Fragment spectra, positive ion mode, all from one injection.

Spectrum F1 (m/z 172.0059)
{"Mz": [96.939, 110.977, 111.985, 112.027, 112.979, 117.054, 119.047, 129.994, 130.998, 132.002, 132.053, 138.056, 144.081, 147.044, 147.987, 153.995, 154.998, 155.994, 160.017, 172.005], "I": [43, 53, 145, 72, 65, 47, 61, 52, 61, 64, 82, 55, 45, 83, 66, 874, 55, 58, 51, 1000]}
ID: Mass differences fit H2O to 153.995, C2H4O2 to 111.985. Formula candidates: C6H6NO3S+, score 0.63. The first would be C6H5NO3S as [M+H]+. Assuming C6H6NO3S+: main product ions: 153.995 C6H4NO2S+, 129.994 C4H4NO2S+, 111.985 C4H2NOS+. Retention time: 113 s.

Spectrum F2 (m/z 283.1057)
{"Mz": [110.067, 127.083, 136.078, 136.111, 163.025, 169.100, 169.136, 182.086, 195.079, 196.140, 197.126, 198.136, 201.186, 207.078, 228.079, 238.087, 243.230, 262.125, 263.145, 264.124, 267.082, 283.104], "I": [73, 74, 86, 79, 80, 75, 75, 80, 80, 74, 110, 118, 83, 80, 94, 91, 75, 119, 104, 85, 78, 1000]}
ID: The ion is C14H16N2NaO3+. Another ion of the same compound would help confirm this. Retention time: 120 s.

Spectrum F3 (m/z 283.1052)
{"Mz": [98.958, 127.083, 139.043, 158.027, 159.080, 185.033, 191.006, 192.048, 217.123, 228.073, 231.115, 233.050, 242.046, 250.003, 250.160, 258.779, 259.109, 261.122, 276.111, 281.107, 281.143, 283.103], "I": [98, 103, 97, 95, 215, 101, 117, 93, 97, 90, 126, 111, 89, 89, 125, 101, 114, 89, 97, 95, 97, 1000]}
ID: Tentative composition C14H16N2NaO3+. Another ion of the same compound would help confirm this. Retention time: 113 s.

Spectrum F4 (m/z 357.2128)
{"Mz": [105.034, 127.086, 129.064, 132.101, 155.083, 163.076, 183.149, 198.123, 223.149, 226.119, 229.155, 230.155, 244.128, 270.150, 286.176, 311.205, 339.204, 357.212], "I": [43, 118, 47, 48, 74, 46, 55, 83, 40, 129, 1000, 209, 44, 61, 161, 44, 64, 260], "label": ["C7H5O+", "C6H11N2O+", "C5H9N2O2+", "C6H14NO2+", "C7H11N2O2+", "C10H11O2+", "C10H19N2O+", "C9H16N3O2+", "", "C10H16N3O3+", "C11H21N2O3+", "C15H20NO+", "C10H18N3O4+", "", "C13H24N3O4+ (loss of C3H5NO)", "C15H27N4O3+ (loss of CH2O2)", "C16H27N4O4+ (loss of H2O)", "C16H29N4O5+ precursor"]}
ID: Tentative composition C16H29N4O5+. Retention time: 116 s.
Candidates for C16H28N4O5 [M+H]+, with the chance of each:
- CCC(C)C(NC(=O)C1CCCN1C(=O)CNC(=O)C(C)N)C(=O)O (0.18)
- Gln-Pro-Ile, CCC(C)C(NC(=O)C1CCCN1C(=O)C(N)CCC(N)=O)C(=O)O (0.08)
- other (0.74)

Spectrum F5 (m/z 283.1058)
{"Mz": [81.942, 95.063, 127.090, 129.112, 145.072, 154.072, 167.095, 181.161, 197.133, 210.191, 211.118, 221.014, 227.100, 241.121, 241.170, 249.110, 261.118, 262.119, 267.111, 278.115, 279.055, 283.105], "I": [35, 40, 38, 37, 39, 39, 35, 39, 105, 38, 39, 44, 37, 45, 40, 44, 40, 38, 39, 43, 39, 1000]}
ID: The ion is C14H16N2NaO3+. Another ion of the same compound would help confirm this. Retention time: 121 s.

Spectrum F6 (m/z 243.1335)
{"Mz": [113.070, 129.066, 141.065, 144.100, 169.134, 175.084, 197.129, 198.136, 216.092, 225.122, 243.135], "I": [55, 110, 82, 50, 61, 53, 1000, 104, 41, 424, 107], "label": ["C5H9N2O+", "C5H9N2O2+", "C6H9N2O2+", "C7H14NO2+ (loss of C4H5NO2)", "C9H17N2O+ (loss of C2H2O3)", "", "C10H17N2O2+ (loss of CH2O2)", "", "", "C11H17N2O3+ (loss of H2O)", "C11H19N2O4+ precursor"]}
ID: C11H19N2O4+; most likely C11H18N2O4 as [M+H]+. No structure assigned. Retention time: 147 s.

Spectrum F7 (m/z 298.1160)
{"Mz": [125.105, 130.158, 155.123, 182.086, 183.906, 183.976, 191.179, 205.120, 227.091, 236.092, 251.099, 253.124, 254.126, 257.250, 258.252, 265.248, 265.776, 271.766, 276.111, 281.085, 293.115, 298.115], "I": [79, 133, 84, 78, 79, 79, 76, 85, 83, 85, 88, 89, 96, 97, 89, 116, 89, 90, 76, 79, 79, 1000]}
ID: The ion is C14H17N3NaO3+. Another ion of the same compound would help confirm this. Retention time: 97 s.

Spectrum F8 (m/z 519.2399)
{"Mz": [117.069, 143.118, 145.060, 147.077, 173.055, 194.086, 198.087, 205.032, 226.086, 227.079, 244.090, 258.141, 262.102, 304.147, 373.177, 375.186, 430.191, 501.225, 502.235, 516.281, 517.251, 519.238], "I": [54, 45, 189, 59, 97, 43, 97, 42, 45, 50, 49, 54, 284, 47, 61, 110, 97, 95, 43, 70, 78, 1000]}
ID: Mass differences fit H2O to 501.225, C6H10O4 to 373.177. Retention time: 62 s.

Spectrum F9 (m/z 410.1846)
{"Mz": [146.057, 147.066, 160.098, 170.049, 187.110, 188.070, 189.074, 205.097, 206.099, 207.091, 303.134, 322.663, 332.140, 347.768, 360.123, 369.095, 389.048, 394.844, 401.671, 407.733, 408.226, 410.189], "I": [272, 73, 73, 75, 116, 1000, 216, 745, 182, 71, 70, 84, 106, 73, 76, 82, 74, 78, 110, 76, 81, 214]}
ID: Unassigned. Retention time: 76 s.

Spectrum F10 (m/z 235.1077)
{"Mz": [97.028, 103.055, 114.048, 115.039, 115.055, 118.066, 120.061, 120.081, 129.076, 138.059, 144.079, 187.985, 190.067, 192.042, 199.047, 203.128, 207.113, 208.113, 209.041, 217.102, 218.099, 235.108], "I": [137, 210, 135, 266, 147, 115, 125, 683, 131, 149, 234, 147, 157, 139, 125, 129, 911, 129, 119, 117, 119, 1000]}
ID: Tentative composition C12H15N2O3+. Retention time: 83 s.

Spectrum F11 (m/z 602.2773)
{"Mz": [143.081, 143.119, 155.080, 171.077, 191.066, 199.106, 214.120, 242.114, 243.117, 262.102, 263.106, 320.126, 358.150, 384.220, 412.217, 417.180, 418.181, 432.171, 433.173, 483.243, 483.740, 602.275], "I": [137, 81, 149, 573, 506, 68, 80, 275, 87, 107, 141, 138, 70, 75, 127, 212, 141, 1000, 260, 88, 81, 777], "label": ["C6H11N2O2+", "C7H15N2O+", "C7H11N2O2+", "C7H11N2O3+", "", "", "", "", "", "", "", "", "", "", "", "C13H29N4O11+", "", "", "", "", "", "C24H40N7O11+ precursor"]}
ID: Tentative composition C24H40N7O11+. This scan alone may not settle the call. Retention time: 90 s.

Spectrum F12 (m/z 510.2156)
{"Mz": [136.075, 147.112, 157.055, 217.075, 223.084, 245.130, 247.111, 275.108, 318.128, 324.155, 333.059, 343.159, 362.651, 381.174, 382.178, 382.361, 389.143, 396.682, 414.234, 462.200, 490.769, 510.215], "I": [131, 93, 96, 115, 127, 134, 92, 229, 165, 205, 97, 94, 120, 757, 111, 100, 99, 107, 139, 154, 93, 1000], "label": ["C8H10NO+", "C6H15N2O2+", "", "", "", "", "", "", "", "", "", "", "", "", "", "", "", "", "", "", "", "C24H33N5NaO4S+ precursor"]}
ID: Tentative composition C24H33N5NaO4S+. Another ion of the same compound would help confirm this. Retention time: 92 s.

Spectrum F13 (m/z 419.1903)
{"Mz": [183.149, 209.053, 211.144, 212.147, 306.106, 307.107, 419.190], "I": [51, 59, 961, 136, 248, 39, 1000], "label": ["C10H19N2O+", "", "", "", "", "", "C18H28N4NaO6+ precursor"]}
ID: Tentative composition C18H28N4NaO6+. Another ion of the same compound would help confirm this. Retention time: 196 s.

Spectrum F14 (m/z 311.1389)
{"Mz": [103.055, 107.049, 108.053, 113.032, 114.044, 120.082, 132.064, 136.076, 137.081, 143.082, 171.075, 177.104, 205.098, 232.118, 238.124, 238.151, 239.283, 256.167, 266.119, 283.146, 284.157, 311.139], "I": [152, 262, 130, 141, 149, 489, 254, 575, 130, 231, 292, 176, 348, 91, 121, 92, 99, 116, 108, 452, 168, 1000], "label": ["C8H7+", "C7H7O+", "", "", "", "", "C5H10NO3+", "C8H10NO+", "", "C6H11N2O2+", "C7H11N2O3+", "", "C11H13N2O2+", "", "C16H16NO+ (loss of C2H3NO2)", "", "", "", "C17H16NO2+ (loss of CH3NO)", "C17H19N2O2+ (loss of CO)", "", "C18H19N2O3+ precursor"]}
ID: C18H19N2O3+; most likely C18H18N2O3 as [M+H]+. No structure assigned. This scan alone may not settle the call. Retention time: 242 s.
Candidates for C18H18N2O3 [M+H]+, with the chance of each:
- cyclo(L-Tyr-Phe), O=C1NC(Cc2ccc(O)cc2)C(=O)NC1Cc1ccccc1 (0.13)
- other (0.87)

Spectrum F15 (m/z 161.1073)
{"Mz": [97.972, 101.041, 103.054, 115.053, 116.060, 117.071, 118.077, 125.031, 127.055, 128.057, 133.033, 137.006, 143.074, 144.045, 144.080, 144.117, 145.087, 146.085, 155.064], "I": [68, 76, 69, 116, 55, 151, 77, 61, 71, 119, 72, 46, 195, 59, 1000, 68, 146, 61, 56], "label": ["", "", "C8H7+ (loss of C2H6N2)", "C9H7+ (loss of CH6N2)", "", "C9H9+ (loss of CH4N2)", "", "", "", "", "", "", "", "", "C10H10N+ (loss of NH3)", "", "", "", ""]}
ID: [M+H]+ of C10H12N2, probably Tryptamine, NCCc1c[nH]c2ccccc12. Likely class: Indoles and derivatives. This scan alone may not settle the call. Retention time: 92 s.
Candidates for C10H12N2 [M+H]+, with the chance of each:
- Tryptamine, NCCc1c[nH]c2ccccc12 (0.77)
- other (0.23)

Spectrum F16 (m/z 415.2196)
{"Mz": [102.057, 127.090, 130.159, 132.104, 143.081, 147.074, 155.082, 159.075, 183.151, 187.071, 197.133, 213.060, 226.116, 229.154, 244.130, 245.129, 256.132, 284.123, 285.120, 331.154, 397.208, 415.216], "I": [100, 59, 73, 65, 63, 107, 113, 95, 57, 60, 91, 58, 57, 60, 544, 90, 58, 218, 71, 63, 71, 1000], "label": ["C4H8NO2+", "", "C8H20N+", "", "C6H11N2O2+", "", "C7H11N2O2+", "C6H11N2O3+", "C10H19N2O+", "C7H11N2O4+", "C15H17+", "C7H9N4O4+", "", "C11H21N2O3+", "C10H18N3O4+", "", "", "C12H18N3O5+", "", "", "C18H29N4O6+ (loss of H2O)", "C18H31N4O7+ precursor"]}
ID: Tentative composition C18H31N4O7+. The call may need more than this one scan. Retention time: 97 s.

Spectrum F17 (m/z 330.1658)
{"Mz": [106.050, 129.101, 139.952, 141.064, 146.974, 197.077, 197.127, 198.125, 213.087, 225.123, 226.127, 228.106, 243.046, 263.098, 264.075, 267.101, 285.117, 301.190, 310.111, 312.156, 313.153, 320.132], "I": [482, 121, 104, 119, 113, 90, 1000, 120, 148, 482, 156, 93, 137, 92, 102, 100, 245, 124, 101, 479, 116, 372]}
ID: Mass differences fit H2O to 312.156. Formula candidates: C14H24N3O6+, score 0.18. Retention time: 109 s.

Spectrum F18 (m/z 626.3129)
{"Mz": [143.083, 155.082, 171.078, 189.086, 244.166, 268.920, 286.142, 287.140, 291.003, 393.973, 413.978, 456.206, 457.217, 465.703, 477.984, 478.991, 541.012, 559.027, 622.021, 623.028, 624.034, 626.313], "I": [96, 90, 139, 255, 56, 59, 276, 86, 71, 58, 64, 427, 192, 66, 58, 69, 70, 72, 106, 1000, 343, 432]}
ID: Tentative composition C27H44N7O10+. Retention time: 146 s.

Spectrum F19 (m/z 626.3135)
{"Mz": [143.117, 155.082, 171.075, 172.077, 187.107, 189.086, 190.088, 268.127, 269.940, 286.140, 287.141, 318.127, 343.156, 410.236, 456.207, 457.211, 478.990, 610.298, 622.022, 623.031, 624.033, 626.313], "I": [71, 155, 520, 86, 91, 455, 146, 229, 79, 737, 215, 104, 82, 95, 839, 217, 108, 78, 184, 602, 349, 1000], "label": ["C7H15N2O+", "C7H11N2O2+", "C7H11N2O3+", "", "C8H15N2O3+", "", "", "", "", "", "", "", "", "", "", "", "", "", "", "", "", "C27H44N7O10+ precursor"]}
ID: Tentative composition C27H44N7O10+. Retention time: 155 s.

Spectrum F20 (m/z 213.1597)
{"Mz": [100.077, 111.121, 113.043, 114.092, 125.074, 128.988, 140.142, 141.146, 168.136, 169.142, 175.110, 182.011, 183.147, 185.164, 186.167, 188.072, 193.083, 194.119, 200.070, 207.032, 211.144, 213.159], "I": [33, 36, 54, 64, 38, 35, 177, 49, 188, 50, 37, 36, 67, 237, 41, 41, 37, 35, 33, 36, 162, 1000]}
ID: Tentative composition C11H21N2O2+. This scan alone may not settle the call. Retention time: 241 s.

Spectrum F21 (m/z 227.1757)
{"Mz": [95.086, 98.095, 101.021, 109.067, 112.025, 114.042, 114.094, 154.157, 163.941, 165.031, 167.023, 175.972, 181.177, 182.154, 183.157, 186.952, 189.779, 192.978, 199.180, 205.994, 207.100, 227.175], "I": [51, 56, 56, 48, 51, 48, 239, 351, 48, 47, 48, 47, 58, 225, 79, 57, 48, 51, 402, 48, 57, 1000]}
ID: The ion is C12H23N2O2+. This scan alone may not settle the call. Retention time: 278 s.

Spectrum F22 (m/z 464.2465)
{"Mz": [97.029, 141.063, 167.015, 225.148, 247.098, 302.116, 321.659, 326.075, 330.104, 342.210, 342.698, 353.679, 374.090, 375.232, 376.233, 387.664, 398.693, 402.194, 447.215, 462.668, 462.697, 464.249], "I": [118, 181, 112, 177, 186, 133, 126, 112, 138, 131, 123, 123, 116, 220, 146, 138, 112, 114, 143, 165, 112, 1000], "label": ["C5H5O2+", "", "", "C13H21O3+", "", "", "", "", "", "", "", "", "", "", "", "", "", "", "", "", "", "C20H35N5NaO6+ precursor"]}
ID: C20H35N5NaO6+; most likely C20H35N5O6 as [M+Na]+. No structure assigned. Another ion of the same compound would help confirm this. Retention time: 66 s.

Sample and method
Species: Streptococcus gordonii
Mass spectrometer: maXis
Material: biofilm extract
Dataset: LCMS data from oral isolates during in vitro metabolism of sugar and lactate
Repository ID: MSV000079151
